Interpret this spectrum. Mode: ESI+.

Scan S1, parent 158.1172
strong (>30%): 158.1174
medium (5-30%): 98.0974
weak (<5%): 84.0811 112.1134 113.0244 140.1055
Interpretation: Ion formula probably C8H16NO2+. The call may need more than this one scan. (p = 0.72). Observed at 0.3 min.
Fragment ions: m/z 158.1174 C8H16NO2+ precursor; m/z 98.0974 C6H12N+ (loss of C2H4O2); m/z 84.0811 C5H10N+ (loss of C3H6O2)

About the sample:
Source given for the study: food metagenome
MS platform: maXis
Method: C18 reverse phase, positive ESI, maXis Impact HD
Material: beverage
Extract: ethanol-water
Title: GFOP - Food - Plate1-26;28
Accession: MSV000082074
